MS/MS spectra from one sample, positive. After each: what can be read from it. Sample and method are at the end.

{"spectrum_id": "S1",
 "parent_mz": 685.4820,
 "msms": [[95.0825, 95], [112.9990, 115, "CH6O4P+"], [135.1154, 64, "C10H15+"], [147.1204, 61], [169.0246, 77, "C4H10O5P+"], [261.2221, 173, "C18H29O+"], [262.2261, 74], [263.2323, 79], [313.2758, 230, "C19H37O3+"], [317.2461, 72, "C21H33O2+"], [335.2694, 84, "C18H40O3P+"], [573.4869, 1000, "C37H65O4+"], [574.4857, 446], [575.4985, 300]]}
ID: [M+H]+ of C38H69O8P; a weak lead is CCC=CCC=CCC=CCCCCCCCC(=O)OC(COC(=O)CCCCCCCCCCCCCCC)COP(=O)(O)OC or something close to it. Class: Glycerophospholipids. RT = 466 s.
Possible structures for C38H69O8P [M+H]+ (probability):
- CCC=CCC=CCC=CCCCCCCCC(=O)OC(COC(=O)CCCCCCCCCCCCCCC)COP(=O)(O)OC, p=0.58
- CCC=CCC=CCC=CCCCCCCCCCC(=O)OC(COC(=O)CCCCCCCCCCCCC)COP(=O)(O)OC, p=0.04
- none of these, p=0.38

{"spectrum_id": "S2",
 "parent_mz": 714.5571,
 "msms": [[94.0623, 30], [233.2300, 18], [245.2255, 24], [250.2538, 100, "C17H32N+"], [251.2559, 37], [262.2550, 1000, "C18H32N+"], [263.2588, 252], [272.2609, 31], [280.2643, 150, "C18H34NO+"], [281.2672, 29], [516.4747, 62, "C34H62NO2+"], [517.4830, 20], [518.4886, 41, "C34H64NO2+"], [534.4824, 37]]}
ID: A weak lead: HexCer 34:2;O3, C40H75NO9, [M+H]+. RT = 489 s

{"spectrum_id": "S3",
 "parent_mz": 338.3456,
 "msms": [[93.0671, 498], [95.0826, 715], [97.0983, 585], [100.0749, 574, "C5H10NO+"], [107.0856, 992, "C8H11+"], [109.0993, 745, "C8H13+"], [111.0816, 564, "C7H11O+"], [114.0925, 381, "C6H12NO+"], [121.1007, 446, "C9H13+"], [135.1179, 712, "C10H15+"], [296.3271, 392], [303.3062, 824, "C22H39+ loss of H2O + NH3"], [321.3169, 563, "C22H41O+ loss of NH3"], [338.3448, 1000, "C22H44NO+ (precursor)"]]}
ID: Tentative composition C22H44NO+. May be an in-source fragment. RT = 479 s

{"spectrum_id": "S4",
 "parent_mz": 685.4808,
 "msms": [[95.0840, 123, "C7H11+"], [112.9989, 76, "CH6O4P+"], [133.1049, 79], [169.0244, 154, "C4H10O5P+"], [261.2196, 139, "C18H29O+"], [313.2770, 270, "C19H37O3+"], [317.2500, 114, "C21H33O2+"], [331.2708, 91], [335.2629, 78], [349.1984, 426], [405.2253, 115], [573.4879, 1000, "C37H65O4+"], [574.4908, 440], [575.4973, 245]]}
ID: [M+H]+ of C38H69O8P; probably CCC=CCC=CCC=CCCCCCCCCCC(=O)OC(COC(=O)CCCCCCCCCCCCC)COP(=O)(O)OC or a near isomer. Class: Glycerophospholipids. RT = 489 s.
Possible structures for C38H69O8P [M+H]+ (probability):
- CCCCCC=CCC=CCCCCCCCC(=O)OC(COC(=O)CCCCCCCC=CCCCCCC)COP(=O)(O)OC, p=0.20
- CCC=CCC=CCC=CCCCCCCCC(=O)OC(COC(=O)CCCCCCCCCCCCCCC)COP(=O)(O)OC, p=0.17
- CCCCC=CCC=CCCCCCCCC(=O)OC(COC(=O)CCCCCCCC=CCCCCCCC)COP(=O)(O)OC, p=0.06
- CCCCCC=CCCCCCCCC(=O)OCC(COP(=O)(O)OC)OC(=O)CCCCCCCC=CCC=CCCCCCC, p=0.05
- CCC=CCC=CCC=CCCCCCCCCCC(=O)OC(COC(=O)CCCCCCCCCCCCC)COP(=O)(O)OC, p=0.04
- none of these, p=0.48

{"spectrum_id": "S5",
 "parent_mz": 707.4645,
 "msms": [[95.0830, 146], [123.1193, 140], [134.9800, 458], [429.2397, 165, "C22H38O6P+"], [453.2421, 145, "C24H38O6P+"], [573.4846, 821], [574.4894, 454], [575.4948, 383], [576.4988, 156], [595.4628, 1000], [596.4752, 507], [597.4836, 487], [598.4976, 178], [707.4713, 195, "C40H68O8P+ (precursor)"]]}
ID: [M+H]+ of C40H67O8P; a weak lead is CCC=CCC=CCC=CCC=CCCCCC(=O)OC(COC(=O)CCCCCCCC=CCC=CCCCCC)COP(=O)(O)OC or something close to it. RT = 486 s.
Possible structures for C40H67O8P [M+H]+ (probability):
- CCC=CCC=CCC=CCC=CCCCCC(=O)OC(COC(=O)CCCCCCCC=CCC=CCCCCC)COP(=O)(O)OC, p=0.21
- CCC=CCC=CCC=CCCCCCCCC(=O)OCC(COP(=O)(O)OC)OC(=O)CCCCCCCC=CCC=CCC=CCC, p=0.20
- CCC=CCC=CCC=CCCCCCCCCCC(=O)OC(COC(=O)CCCCCC=CCC=CCC=CCC)COP(=O)(O)OC, p=0.08
- CCC=CCC=CCC=CCC=CCC=CCCCC(=O)OC(COC(=O)CCCCCCCC=CCCCCCC)COP(=O)(O)OC, p=0.07
- CCC=CCC=CCC=CCC=CCC=CCCCCCC(=O)OC(COC(=O)CCCCCCCC=CCCCC)COP(=O)(O)OC, p=0.05
- none of these, p=0.39

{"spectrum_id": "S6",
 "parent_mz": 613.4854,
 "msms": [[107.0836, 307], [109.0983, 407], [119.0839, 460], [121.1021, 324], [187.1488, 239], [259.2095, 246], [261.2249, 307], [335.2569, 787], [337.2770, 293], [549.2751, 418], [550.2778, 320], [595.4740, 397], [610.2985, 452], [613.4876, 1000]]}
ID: Composition C39H65O5+; not identified further. This scan alone may not settle the call. RT = 468 s

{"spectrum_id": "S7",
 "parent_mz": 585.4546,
 "msms": [[95.0825, 150], [107.0862, 156, "C8H11+"], [109.0987, 139], [121.0996, 174, "C9H13+"], [131.0860, 128, "C10H11+"], [145.1003, 190, "C11H13+"], [241.1958, 154, "C18H25+"], [307.2297, 195, "C19H31O3+"], [335.2596, 255, "C21H35O3+"], [493.4058, 187, "C34H53O2+ loss of C3H8O3"], [494.4060, 139], [511.4171, 140, "C34H55O3+ loss of C3H6O2"], [567.4418, 299, "C37H59O4+ loss of H2O"], [585.4497, 1000, "C37H61O5+ (precursor)"]]}
ID: Tentative composition C37H61O5+. RT = 476 s

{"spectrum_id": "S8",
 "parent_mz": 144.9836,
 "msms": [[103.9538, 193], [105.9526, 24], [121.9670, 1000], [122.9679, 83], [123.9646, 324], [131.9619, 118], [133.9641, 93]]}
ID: Tentative composition C5H2N2NaS+. This spectrum alone may not be enough to confirm it. Some main peaks are unassigned, so the spectrum may be mixed. RT = 486 s

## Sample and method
Organisms in the study include: Solanum lycopersicum, Capsicum annuum, Solanum umbelliferum
MS platform: micrOTOF-Q II
Extract: ethyl acetate:methanol:water 2:2:1
Title: 3D Nightshades MTQ
